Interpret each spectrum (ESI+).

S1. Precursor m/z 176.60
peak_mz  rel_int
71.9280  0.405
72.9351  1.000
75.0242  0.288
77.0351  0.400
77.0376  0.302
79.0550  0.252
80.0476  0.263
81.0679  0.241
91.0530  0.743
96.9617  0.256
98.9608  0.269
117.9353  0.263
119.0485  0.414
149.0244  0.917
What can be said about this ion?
Reads as inorganic or metal-containing ion. This scan alone may not settle the call. Confidence 0.78. Retention 7.3 min.

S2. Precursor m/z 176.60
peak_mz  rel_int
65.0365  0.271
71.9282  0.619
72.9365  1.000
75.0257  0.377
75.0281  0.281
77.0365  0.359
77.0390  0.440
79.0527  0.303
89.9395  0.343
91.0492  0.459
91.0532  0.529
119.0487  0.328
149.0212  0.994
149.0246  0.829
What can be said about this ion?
Reads as inorganic or metal-containing ion. This scan alone may not settle the call. Confidence 0.78. Retention 7.3 min.

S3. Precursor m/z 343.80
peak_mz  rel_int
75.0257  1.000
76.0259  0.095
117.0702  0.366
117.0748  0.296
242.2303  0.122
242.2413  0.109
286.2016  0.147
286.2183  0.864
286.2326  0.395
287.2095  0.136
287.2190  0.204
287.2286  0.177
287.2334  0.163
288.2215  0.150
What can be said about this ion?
By mass alone: 117.0702 C9H9+. Retention 7.3 min.

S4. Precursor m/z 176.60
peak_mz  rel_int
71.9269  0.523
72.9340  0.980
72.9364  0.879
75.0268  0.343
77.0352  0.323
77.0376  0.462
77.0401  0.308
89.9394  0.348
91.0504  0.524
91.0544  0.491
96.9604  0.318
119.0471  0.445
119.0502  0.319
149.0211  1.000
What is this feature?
Reads as inorganic or metal-containing ion. This scan alone may not settle the call. Confidence 0.78. Retention 7.3 min.

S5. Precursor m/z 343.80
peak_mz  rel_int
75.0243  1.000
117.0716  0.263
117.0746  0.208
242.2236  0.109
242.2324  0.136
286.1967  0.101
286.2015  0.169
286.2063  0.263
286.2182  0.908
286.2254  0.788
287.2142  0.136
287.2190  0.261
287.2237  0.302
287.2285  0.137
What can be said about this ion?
Not annotated. Retention 7.3 min.

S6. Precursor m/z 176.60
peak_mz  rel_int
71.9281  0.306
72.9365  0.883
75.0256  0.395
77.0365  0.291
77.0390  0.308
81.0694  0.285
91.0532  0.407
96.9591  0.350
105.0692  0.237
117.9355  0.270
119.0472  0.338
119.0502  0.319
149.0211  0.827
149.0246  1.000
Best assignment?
Reads as inorganic or metal-containing ion. This scan alone may not settle the call. Confidence 0.78. Retention 7.3 min.

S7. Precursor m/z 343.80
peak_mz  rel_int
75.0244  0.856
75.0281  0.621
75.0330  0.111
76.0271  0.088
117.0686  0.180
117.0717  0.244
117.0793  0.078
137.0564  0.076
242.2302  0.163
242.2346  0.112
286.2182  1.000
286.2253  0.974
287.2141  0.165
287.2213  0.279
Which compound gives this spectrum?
Not annotated. Retention 7.3 min.

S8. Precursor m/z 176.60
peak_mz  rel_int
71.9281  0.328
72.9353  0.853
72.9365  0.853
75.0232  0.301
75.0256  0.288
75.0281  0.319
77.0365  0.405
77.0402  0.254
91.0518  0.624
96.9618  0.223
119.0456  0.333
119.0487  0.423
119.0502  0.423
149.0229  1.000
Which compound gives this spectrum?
Reads as inorganic or metal-containing ion. This scan alone may not settle the call. Confidence 0.78. Retention 7.3 min.

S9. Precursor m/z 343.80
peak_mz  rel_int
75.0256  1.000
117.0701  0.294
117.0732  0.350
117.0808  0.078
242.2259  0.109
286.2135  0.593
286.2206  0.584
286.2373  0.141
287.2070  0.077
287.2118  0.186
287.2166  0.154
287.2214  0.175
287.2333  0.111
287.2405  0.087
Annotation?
By mass alone: 117.0701 C9H9+. Retention 7.3 min.

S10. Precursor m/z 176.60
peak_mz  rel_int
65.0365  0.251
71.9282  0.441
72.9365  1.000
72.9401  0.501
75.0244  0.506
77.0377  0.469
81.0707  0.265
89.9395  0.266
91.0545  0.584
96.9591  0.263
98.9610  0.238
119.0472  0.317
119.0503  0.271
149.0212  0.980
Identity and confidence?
Unassigned. Retention 7.3 min.

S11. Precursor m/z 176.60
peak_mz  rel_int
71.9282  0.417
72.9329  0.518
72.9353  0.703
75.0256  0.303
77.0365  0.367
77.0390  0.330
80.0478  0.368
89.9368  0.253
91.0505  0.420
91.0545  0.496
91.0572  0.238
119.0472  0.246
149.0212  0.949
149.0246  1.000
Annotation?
No confident match or formula. Retention 7.4 min.

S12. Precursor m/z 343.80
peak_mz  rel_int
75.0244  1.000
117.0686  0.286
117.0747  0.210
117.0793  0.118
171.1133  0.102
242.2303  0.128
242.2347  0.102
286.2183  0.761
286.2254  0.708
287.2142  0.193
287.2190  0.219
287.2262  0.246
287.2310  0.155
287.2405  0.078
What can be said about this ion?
Unknown. Retention 7.4 min.

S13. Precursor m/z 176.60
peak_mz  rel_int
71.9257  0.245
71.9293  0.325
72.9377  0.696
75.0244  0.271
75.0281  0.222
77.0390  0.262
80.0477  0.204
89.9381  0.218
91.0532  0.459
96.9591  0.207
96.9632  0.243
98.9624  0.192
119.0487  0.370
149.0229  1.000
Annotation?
Reads as inorganic or metal-containing ion. This scan alone may not settle the call. Confidence 0.78. Retention 7.4 min.

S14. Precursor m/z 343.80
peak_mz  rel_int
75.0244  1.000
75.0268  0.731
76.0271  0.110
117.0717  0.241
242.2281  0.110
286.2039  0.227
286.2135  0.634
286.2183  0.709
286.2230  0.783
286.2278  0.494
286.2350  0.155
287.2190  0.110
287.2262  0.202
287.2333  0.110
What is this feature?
No annotation. Retention 7.4 min.

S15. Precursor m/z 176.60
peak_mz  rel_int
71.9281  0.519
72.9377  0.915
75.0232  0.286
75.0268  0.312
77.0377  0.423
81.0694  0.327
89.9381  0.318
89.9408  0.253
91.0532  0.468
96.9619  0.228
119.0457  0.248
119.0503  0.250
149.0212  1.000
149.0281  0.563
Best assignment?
Reads as inorganic or metal-containing ion. This scan alone may not settle the call. Confidence 0.78. Retention 7.4 min.

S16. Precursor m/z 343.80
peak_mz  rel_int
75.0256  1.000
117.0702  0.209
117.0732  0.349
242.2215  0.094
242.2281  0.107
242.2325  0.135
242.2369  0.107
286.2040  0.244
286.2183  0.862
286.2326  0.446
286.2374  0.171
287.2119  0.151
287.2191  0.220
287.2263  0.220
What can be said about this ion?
By mass alone: 117.0702 C9H9+. Retention 7.4 min.

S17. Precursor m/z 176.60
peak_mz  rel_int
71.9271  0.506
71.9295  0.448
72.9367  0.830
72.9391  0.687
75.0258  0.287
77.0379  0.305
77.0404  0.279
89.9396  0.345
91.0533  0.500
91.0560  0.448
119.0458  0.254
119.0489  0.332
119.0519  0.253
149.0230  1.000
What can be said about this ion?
Reads as inorganic or metal-containing ion. This scan alone may not settle the call. Confidence 0.78. Retention 7.4 min.

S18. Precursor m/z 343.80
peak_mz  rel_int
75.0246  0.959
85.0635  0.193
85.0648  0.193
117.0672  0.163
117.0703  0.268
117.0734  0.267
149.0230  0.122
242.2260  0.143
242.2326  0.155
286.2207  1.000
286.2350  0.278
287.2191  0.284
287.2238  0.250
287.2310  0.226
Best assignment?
By mass alone: 117.0703 C9H9+, 85.0648 C5H9O+. Retention 7.4 min.

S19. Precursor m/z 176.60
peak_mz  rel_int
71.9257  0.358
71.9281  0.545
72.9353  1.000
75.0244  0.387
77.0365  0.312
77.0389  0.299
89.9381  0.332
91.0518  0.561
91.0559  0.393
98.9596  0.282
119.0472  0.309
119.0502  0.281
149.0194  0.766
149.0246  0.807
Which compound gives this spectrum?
Reads as inorganic or metal-containing ion. This scan alone may not settle the call. Confidence 0.78. Retention 7.4 min.

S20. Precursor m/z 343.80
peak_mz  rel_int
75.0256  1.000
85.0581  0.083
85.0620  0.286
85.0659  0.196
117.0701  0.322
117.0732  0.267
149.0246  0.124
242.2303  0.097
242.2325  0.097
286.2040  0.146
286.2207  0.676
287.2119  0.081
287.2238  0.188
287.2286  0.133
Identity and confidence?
By mass alone: 117.0701 C9H9+. Retention 7.4 min.

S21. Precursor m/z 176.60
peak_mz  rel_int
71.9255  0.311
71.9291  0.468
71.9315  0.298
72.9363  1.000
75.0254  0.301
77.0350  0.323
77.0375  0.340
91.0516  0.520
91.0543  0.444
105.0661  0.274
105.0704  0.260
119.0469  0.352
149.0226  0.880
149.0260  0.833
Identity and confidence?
Reads as inorganic or metal-containing ion. This scan alone may not settle the call. Confidence 0.78. Retention 7.4 min.

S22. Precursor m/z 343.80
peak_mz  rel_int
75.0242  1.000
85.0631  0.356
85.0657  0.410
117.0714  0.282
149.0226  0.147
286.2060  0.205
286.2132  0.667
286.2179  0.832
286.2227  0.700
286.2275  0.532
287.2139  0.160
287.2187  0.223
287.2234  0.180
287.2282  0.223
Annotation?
No annotation. Retention 7.4 min.

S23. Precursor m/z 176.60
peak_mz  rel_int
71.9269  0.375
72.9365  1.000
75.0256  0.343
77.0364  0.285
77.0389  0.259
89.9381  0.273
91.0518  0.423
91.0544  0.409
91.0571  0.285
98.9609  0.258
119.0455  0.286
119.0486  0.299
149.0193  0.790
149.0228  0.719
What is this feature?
Reads as inorganic or metal-containing ion. This scan alone may not settle the call. Confidence 0.78. Retention 7.5 min.

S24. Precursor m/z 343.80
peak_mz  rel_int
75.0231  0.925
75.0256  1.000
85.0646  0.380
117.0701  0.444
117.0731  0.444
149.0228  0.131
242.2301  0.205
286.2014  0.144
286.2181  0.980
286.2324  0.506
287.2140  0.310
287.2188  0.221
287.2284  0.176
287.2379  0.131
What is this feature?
By mass alone: 117.0701 C9H9+, 85.0646 C5H9O+. Retention 7.5 min.

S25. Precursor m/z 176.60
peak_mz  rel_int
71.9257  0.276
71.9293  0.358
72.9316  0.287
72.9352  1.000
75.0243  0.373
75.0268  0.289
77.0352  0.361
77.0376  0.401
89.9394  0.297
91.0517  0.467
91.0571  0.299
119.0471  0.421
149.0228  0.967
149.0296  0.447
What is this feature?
Reads as inorganic or metal-containing ion. This scan alone may not settle the call. Confidence 0.78. Retention 7.5 min.

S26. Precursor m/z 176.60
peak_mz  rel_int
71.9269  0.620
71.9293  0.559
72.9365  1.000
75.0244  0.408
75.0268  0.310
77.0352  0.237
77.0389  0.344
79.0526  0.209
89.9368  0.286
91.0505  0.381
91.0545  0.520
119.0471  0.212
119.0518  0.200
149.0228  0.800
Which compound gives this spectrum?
Reads as inorganic or metal-containing ion. This scan alone may not settle the call. Confidence 0.78. Retention 7.5 min.

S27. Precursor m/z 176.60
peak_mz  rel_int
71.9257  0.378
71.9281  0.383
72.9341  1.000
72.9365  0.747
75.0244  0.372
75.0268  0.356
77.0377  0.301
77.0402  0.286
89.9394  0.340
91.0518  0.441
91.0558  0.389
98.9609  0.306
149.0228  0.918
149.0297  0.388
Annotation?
Reads as inorganic or metal-containing ion. This scan alone may not settle the call. Confidence 0.78. Retention 7.5 min.

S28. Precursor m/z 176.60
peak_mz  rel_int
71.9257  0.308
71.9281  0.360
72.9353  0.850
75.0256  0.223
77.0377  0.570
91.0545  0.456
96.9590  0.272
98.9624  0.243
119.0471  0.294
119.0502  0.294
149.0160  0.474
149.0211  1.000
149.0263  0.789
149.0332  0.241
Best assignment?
Reads as inorganic or metal-containing ion. This scan alone may not settle the call. Confidence 0.78. Retention 7.5 min.

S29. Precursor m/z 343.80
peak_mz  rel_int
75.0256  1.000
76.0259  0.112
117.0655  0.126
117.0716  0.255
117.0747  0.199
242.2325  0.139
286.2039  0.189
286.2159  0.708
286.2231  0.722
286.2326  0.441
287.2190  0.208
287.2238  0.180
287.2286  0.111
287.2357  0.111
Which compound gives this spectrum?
By mass alone: 117.0655 C4H9N2O2+. Retention 7.5 min.

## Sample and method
Source given for the study: Water
Sample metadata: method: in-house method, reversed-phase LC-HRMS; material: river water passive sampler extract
Keywords: Network
